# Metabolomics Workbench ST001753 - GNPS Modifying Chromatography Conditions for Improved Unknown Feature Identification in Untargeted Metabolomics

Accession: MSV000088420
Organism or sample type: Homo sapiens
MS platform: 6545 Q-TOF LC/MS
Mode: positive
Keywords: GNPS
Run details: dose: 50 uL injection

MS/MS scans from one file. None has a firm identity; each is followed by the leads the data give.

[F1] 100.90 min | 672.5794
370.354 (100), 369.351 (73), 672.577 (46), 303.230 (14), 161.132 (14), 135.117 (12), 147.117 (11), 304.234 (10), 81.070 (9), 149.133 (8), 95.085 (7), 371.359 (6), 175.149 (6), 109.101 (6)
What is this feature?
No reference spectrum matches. No formula scored well. Fragments with one fitting formula: 161.132 C12H17+, 149.133 C11H17+, 147.117 C11H15+, 135.117 C10H15+, 109.101 C8H13+, 95.085 C7H11+, 81.070 C6H9+.

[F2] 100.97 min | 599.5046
599.502 (100, precursor), 313.273 (61, C19H37O3+), 95.085 (14, C7H11+), 57.070 (14, C4H9+), 203.179 (11, C15H23+), 81.070 (10, C6H9+), 85.101 (8, C6H13+), 71.085 (8, C5H11+), 67.054 (8, C5H7+), 83.085 (7, C6H11+), 314.277 (7), 367.284 (6, C22H39O4+), 119.085 (6, C9H11+), 69.070 (5, C5H9+)
What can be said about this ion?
Ion formula probably C39H67O4+. Estimated probability 0.79.

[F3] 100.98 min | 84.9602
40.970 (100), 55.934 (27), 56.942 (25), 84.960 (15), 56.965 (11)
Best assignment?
Reads as inorganic or metal-containing ion. Estimated probability 0.80.

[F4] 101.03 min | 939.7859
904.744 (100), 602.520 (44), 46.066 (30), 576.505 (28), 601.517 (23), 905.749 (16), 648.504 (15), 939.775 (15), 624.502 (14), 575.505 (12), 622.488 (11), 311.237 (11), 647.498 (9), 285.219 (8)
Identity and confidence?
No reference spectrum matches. No formula scored well. Precursor loses H2O + NH3 to 904.744. Fragments with one fitting formula: 46.066 C2H8N+.

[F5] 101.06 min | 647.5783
647.576 (100, precursor), 279.232 (43, C18H31O2+), 81.070 (18, C6H9+), 359.295 (11), 95.085 (11, C7H11+), 369.351 (11, C27H45+), 371.292 (7), 109.101 (6, C8H13+), 107.085 (5, C8H11+), 243.210 (4, C18H27+), 439.357 (4, C30H47O2+), 280.235 (4), 121.102 (4, C9H13+), 123.116 (3, C9H15+)
Identity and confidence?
Ion formula probably C45H75O2+. Class: Steroids and steroid derivatives. Estimated probability 0.71.

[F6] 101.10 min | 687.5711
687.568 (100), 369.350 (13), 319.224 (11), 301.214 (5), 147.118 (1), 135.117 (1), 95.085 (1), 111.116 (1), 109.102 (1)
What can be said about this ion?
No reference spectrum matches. Ranked ion formulas (unconfirmed): C45H76NaO3+ (score 0.15, explains 75%). Fragments with one fitting formula: 135.117 C10H15+.

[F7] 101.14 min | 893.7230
613.481 (100), 599.502 (73), 893.718 (57, precursor), 277.216 (37, C18H29O2+), 179.143 (20, C12H19O+), 614.483 (13), 600.507 (10), 611.464 (5), 121.101 (4, C9H13+), 615.497 (4)
What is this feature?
Ion formula probably C55H98NaO7+.

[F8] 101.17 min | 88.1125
46.066 (100, C2H8N+ loss of C3H6), 41.039 (52, C3H5+ loss of C2H9N), 43.055 (48, C3H7+ loss of C2H7N), 44.050 (22, C2H6N+ loss of C3H8), 60.082 (18, C3H10N+ loss of C2H4), 88.111 (7), 59.931 (6), 55.934 (6), 55.957 (5)
Best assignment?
Likely formula C5H13N ([M+H]+, ion C5H14N+). Estimated probability 0.89.
Chance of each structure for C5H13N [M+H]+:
- N-ethylpropan-1-amine, CCCNCC 0.16
- N,N-dimethylpropan-1-amine, CCCN(C)C 0.08
- N-ethylpropan-2-amine, CCNC(C)C 0.04
- methanidyl-methyl-propan-2-ylazanium, [CH2-][NH+](C)C(C)C 0.03
- none of these 0.69

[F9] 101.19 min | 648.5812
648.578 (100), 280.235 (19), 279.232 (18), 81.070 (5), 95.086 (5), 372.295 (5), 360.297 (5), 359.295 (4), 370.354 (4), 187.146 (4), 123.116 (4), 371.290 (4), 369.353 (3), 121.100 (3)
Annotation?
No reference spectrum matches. No formula scored well. Fragments with one fitting formula: 123.116 C9H15+, 121.100 C9H13+, 95.086 C7H11+, 81.070 C6H9+.

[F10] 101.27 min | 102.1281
58.066 (100, C3H8N+ loss of C3H8), 74.096 (45, C4H12N+ loss of C2H4), 46.066 (34, C2H8N+ loss of C4H8), 102.127 (30, precursor), 44.050 (14, C2H6N+ loss of C4H10), 72.081 (13, C4H10N+ loss of C2H6), 41.038 (8, C3H5+ loss of C3H11N)
Identity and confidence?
[M+H]+ of C6H15N, probably Triethylamine, CCN(CC)CC. Class: Organonitrogen compounds. Estimated probability 0.80.
Chance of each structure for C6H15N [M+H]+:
- Triethylamine, CCN(CC)CC 0.80
- none of these 0.20

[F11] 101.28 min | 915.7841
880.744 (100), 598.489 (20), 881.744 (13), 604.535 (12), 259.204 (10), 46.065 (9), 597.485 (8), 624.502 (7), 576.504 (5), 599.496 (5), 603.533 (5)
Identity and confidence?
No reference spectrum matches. No formula scored well. Precursor loses H2O + NH3 to 880.744. Fragments with one fitting formula: 46.065 C2H8N+.

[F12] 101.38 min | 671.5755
369.351 (100, C27H45+), 671.574 (17, precursor), 370.354 (12), 303.231 (10, C20H31O2+), 161.132 (9, C12H17+), 147.116 (8, C11H15+), 135.117 (6, C10H15+), 81.070 (6, C6H9+), 175.148 (6, C13H19+), 243.210 (5, C18H27+), 149.132 (5, C11H17+)
Annotation?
A weak lead: CE 20:5, C47H74O2, [M+H]+. Estimated probability 0.56.

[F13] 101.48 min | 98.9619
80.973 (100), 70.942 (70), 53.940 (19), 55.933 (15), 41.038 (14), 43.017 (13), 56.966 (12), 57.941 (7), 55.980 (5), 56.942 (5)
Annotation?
Reads as inorganic or metal-containing ion. Estimated probability 0.80.

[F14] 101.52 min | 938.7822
903.742 (100, C59H99O6+ loss of H2O + NH3), 601.518 (66, C39H69O4+), 46.066 (36), 904.747 (23), 285.221 (22, C20H29O+), 938.768 (22), 623.501 (16, C41H67O4+), 575.502 (15, C37H67O4+), 621.485 (15, C41H65O4+), 603.535 (9, C39H71O4+), 602.521 (8), 599.502 (7, C39H67O4+), 337.271 (5), 647.503 (5)
Best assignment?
Ion formula probably C59H104NO7+. Estimated probability 0.56.

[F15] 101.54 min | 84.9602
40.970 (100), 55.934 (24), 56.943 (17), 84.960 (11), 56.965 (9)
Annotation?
Reads as inorganic or metal-containing ion. Estimated probability 0.80.

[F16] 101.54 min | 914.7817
879.741 (100, C57H99O6+ loss of H2O + NH3), 597.484 (29), 880.745 (25), 259.204 (20, C18H27O+), 603.533 (14, C39H71O4+), 46.065 (9), 575.500 (5), 601.518 (5, C39H69O4+), 623.502 (5), 241.194 (5, C18H25+), 598.487 (5), 599.504 (4, C39H67O4+), 632.494 (4), 81.070 (4, C6H9+)
Best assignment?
Ion formula probably C57H104NO7+.

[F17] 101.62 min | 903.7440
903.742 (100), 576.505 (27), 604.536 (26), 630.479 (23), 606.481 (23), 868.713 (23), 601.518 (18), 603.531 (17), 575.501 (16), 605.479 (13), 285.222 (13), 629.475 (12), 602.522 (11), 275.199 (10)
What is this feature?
Ion formula probably C59H99O6+.

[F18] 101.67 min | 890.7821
855.742 (100, C55H99O6+ loss of H2O + NH3), 261.221 (83, C18H29O+), 599.503 (69), 573.487 (63, C37H65O4+), 577.518 (41, C37H69O4+), 243.210 (26, C18H27+), 856.743 (24), 601.518 (19, C39H69O4+), 575.502 (13, C37H67O4+), 574.491 (12), 837.729 (10, C55H97O5+ loss of 2 H2O + NH3), 600.506 (9), 262.225 (9), 578.520 (7)
Annotation?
Likely formula C55H100O7 ([M+NH4]+, ion C55H104NO7+). Estimated probability 0.98.

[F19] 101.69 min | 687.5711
687.569 (100, precursor), 319.224 (10, C18H32NaO3+), 301.214 (3, C18H30NaO2+), 320.228 (1), 369.353 (1)
What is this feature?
Likely formula C45H76O3 ([M+Na]+, ion C45H76NaO3+). Class: Steroids and steroid derivatives. Estimated probability 0.73.

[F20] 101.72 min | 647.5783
647.575 (100, precursor), 279.231 (37, C18H31O2+), 81.070 (12, C6H9+), 359.294 (12, C24H39O2+), 369.351 (7, C27H45+), 95.086 (6, C7H11+), 371.293 (6, C25H39O2+), 137.131 (3, C10H17+), 109.101 (3, C8H13+), 319.263 (3, C21H35O2+), 123.116 (3, C9H15+), 107.086 (3, C8H11+), 83.085 (2, C6H11+), 71.085 (2, C5H11+)
Annotation?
Ion formula probably C45H75O2+. Class: Steroids and steroid derivatives. Estimated probability 0.71.

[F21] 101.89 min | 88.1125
46.065 (100, C2H8N+ loss of C3H6), 41.039 (59, C3H5+ loss of C2H9N), 43.055 (48, C3H7+ loss of C2H7N), 60.080 (14, C3H10N+ loss of C2H4), 59.931 (12), 44.049 (10, C2H6N+ loss of C3H8), 55.934 (7), 88.112 (6, precursor), 55.957 (6)
Annotation?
Likely formula C5H13N ([M+H]+, ion C5H14N+). Estimated probability 0.89.
Chance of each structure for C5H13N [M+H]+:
- N-ethylpropan-1-amine, CCCNCC 0.16
- N,N-dimethylpropan-1-amine, CCCN(C)C 0.08
- N-ethylpropan-2-amine, CCNC(C)C 0.04
- methanidyl-methyl-propan-2-ylazanium, [CH2-][NH+](C)C(C)C 0.03
- none of these 0.69

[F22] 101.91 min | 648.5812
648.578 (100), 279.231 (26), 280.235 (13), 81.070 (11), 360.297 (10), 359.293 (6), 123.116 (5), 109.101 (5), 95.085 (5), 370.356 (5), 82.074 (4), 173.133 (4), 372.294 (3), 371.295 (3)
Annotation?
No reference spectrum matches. No formula scored well. Fragments with one fitting formula: 109.101 C8H13+, 95.085 C7H11+, 81.070 C6H9+.

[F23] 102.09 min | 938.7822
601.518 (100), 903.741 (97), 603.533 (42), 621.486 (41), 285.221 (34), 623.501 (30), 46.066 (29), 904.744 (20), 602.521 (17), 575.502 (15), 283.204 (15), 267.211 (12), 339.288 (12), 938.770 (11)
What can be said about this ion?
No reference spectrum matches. No formula scored well. Precursor loses H2O + NH3 to 903.741. Fragments with one fitting formula: 46.066 C2H8N+.

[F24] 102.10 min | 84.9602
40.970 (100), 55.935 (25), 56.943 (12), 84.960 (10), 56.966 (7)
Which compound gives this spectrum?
Reads as inorganic or metal-containing ion. Estimated probability 0.80.

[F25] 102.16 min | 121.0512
121.051 (100, precursor), 94.040 (53, C4H4N3+ loss of HCN), 67.029 (19, C3H3N2+ loss of C2H2N2), 52.019 (5, C3H2N+ loss of C2H3N3)
Annotation?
[M+H]+ of C5H4N4, probably Purine, c1ncc2nc[nH]c2n1. Estimated probability 0.86.
Chance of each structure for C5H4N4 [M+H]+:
- Purine, c1ncc2nc[nH]c2n1 0.86
- none of these 0.14

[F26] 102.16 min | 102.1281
58.065 (100, C3H8N+ loss of C3H8), 46.066 (72, C2H8N+ loss of C4H8), 74.097 (60, C4H12N+ loss of C2H4), 102.128 (50, precursor), 72.080 (14, C4H10N+ loss of C2H6), 57.070 (13, C4H9+ loss of C2H7N), 44.049 (9, C2H6N+ loss of C4H10), 57.935 (9), 41.038 (6, C3H5+ loss of C3H11N), 73.933 (6), 73.952 (5)
Identity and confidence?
[M+H]+ of C6H15N, probably Triethylamine, CCN(CC)CC. Class: Organonitrogen compounds. Estimated probability 0.80.
Chance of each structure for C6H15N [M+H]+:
- Triethylamine, CCN(CC)CC 0.80
- none of these 0.20

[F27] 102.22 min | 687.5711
687.567 (100, precursor), 319.223 (12, C18H32NaO3+), 301.215 (4), 369.350 (2, C27H45+), 46.065 (1), 82.074 (1)
Best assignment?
Likely formula C45H76O3 ([M+Na]+, ion C45H76NaO3+). Class: Steroids and steroid derivatives. Estimated probability 0.73.

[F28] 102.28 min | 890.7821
855.741 (100, C55H99O6+ loss of H2O + NH3), 577.518 (69, C37H69O4+), 599.502 (66), 261.221 (55, C18H29O+), 573.486 (46, C37H65O4+), 856.746 (19), 837.731 (18, C55H97O5+ loss of 2 H2O + NH3), 243.211 (13, C18H27+), 578.521 (10), 600.505 (9), 574.490 (6), 575.500 (5), 339.286 (5), 313.272 (5, C19H37O3+)
Which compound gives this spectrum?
Likely formula C55H100O7 ([M+NH4]+, ion C55H104NO7+). Class: Glycerolipids. Estimated probability 0.98.

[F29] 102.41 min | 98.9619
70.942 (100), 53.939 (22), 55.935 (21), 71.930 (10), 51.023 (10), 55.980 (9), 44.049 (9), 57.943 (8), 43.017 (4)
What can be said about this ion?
Reads as inorganic or metal-containing ion. Estimated probability 0.80.
